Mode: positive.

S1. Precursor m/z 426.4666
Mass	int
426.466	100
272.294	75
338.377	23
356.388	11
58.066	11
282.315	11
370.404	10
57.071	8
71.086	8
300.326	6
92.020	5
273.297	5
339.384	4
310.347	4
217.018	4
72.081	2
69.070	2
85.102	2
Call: The ion is C28H60NO+. Observed at 1075 s.

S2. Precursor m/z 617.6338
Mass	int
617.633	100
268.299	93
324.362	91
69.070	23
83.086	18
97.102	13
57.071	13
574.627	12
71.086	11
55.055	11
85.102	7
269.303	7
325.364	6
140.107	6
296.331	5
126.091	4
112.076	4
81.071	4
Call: Best ion formula, uncertain: C41H81N2O+. Observed at 1077 s.

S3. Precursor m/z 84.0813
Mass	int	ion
55.055	100	C4H7+
84.081	35	C5H10N+ (precursor)
53.003	33
56.058	8
Call: Best ion formula, uncertain: C5H10N+. Confidence 0.85. Observed at 1077 s.

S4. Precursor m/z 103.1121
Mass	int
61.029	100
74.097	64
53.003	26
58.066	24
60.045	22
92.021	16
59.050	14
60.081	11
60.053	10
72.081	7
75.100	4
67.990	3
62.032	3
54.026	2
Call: Small ions: 74.097 C4H12N+, 72.081 C4H10N+, 60.081 C3H10N+, 59.050 C3H7O+, 58.066 C3H8N+. Formula: undetermined. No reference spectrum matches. Observed at 1070 s.

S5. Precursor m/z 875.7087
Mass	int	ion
875.709	100	C55H96NaO6+ (precursor)
81.070	19	C6H9+
95.086	16	C7H11+
67.055	15	C5H7+
595.469	9	C37H64NaO4+
573.487	7
83.086	7	C6H11+
93.070	7	C7H9+
109.101	7	C8H13+
100.112	6
69.071	6	C5H9+
121.101	6	C9H13+
621.482	5
79.055	5	C6H7+
123.117	4	C9H15+
599.503	4
97.102	4	C7H13+
107.086	4	C8H11+
Call: Best ion formula, uncertain: C55H96NaO6+. Observed at 1076 s.

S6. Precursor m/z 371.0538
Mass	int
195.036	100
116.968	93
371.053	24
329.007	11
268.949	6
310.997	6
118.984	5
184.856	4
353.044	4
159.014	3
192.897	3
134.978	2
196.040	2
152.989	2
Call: Reads as metal adduct ion. Confidence 0.78. Observed at 1078 s.

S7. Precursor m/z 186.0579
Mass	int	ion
186.058	100	C8H12NO2S+ (precursor)
106.065	17	C7H8N+
168.047	5	C8H10NOS+
93.058	4	C6H7N+•
126.091	4	C7H12NO+
88.022	2	C3H6NS+
84.960	1
130.159	1
92.024	1
83.086	1
108.081	1
Call: Best ion formula, uncertain: C8H12NO2S+. Confidence 0.62. Observed at 1077 s.

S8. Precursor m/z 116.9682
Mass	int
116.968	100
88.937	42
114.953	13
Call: Reads as inorganic or metal-containing ion. A better scan would help confirm this. Confidence 0.78. Observed at 1078 s.

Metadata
Sample origin: Homo sapiens
Instrument: Q-Exactive MS
Study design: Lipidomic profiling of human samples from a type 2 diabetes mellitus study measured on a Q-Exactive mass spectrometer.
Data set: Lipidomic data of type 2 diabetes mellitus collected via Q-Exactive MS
Tags: metabolomics
Accession: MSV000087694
